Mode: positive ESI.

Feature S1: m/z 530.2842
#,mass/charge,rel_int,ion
1,410.2408,6,
2,316.1869,6,C14H26N3O5+
3,253.1182,13,C12H17N2O4+
4,251.1504,7,
5,245.1862,15,C12H25N2O3+
6,233.1405,7,C12H17N4O+
7,229.1550,15,C11H21N2O3+
8,228.1346,8,C10H18N3O3+
9,217.1185,13,C9H17N2O4+
10,216.1428,11,
11,215.1394,93,C10H19N2O3+
12,215.1068,12,C14H15O2+
13,201.1237,9,C9H17N2O3+
14,200.1395,11,C9H18N3O2+
15,199.1077,6,C9H15N2O3+
16,197.1289,6,C10H17N2O2+
17,187.1078,31,C8H15N2O3+
18,185.0922,7,C8H13N2O3+
19,183.1130,8,C9H15N2O2+
20,171.1132,6,C8H15N2O2+
21,152.0821,16,C7H10N3O+
22,143.1180,7,C7H15N2O+
23,136.0758,22,C8H10NO+
24,129.1023,9,C6H13N2O+
25,120.0808,8,
26,116.0707,12,C5H10NO2+
27,110.0714,29,C5H8N3+
28,102.0551,7,C4H8NO2+
29,101.0711,12,C4H9N2O+
30,87.0555,8,C3H7N2O+
31,86.0966,97,C5H12N+
32,84.0810,9,C5H10N+
33,84.0446,10,C4H6NO+
34,74.0604,10,C3H8NO+
35,72.0812,36,C4H10N+
36,70.0655,100,C4H8N+
Interpretation: C23H40N5O9+; most likely C23H39N5O9 as [M+H]+. No structure assigned. Likely class: Polypeptides. A better scan would help confirm this. Confidence 0.81. Elutes at 108 s.

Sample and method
Species: Mus musculus
Acquired on: Q Exactive
Strain: C57BL/6N
Material: feces
Method: C18 UHPLC, Q Exactive, positive mode
Dataset: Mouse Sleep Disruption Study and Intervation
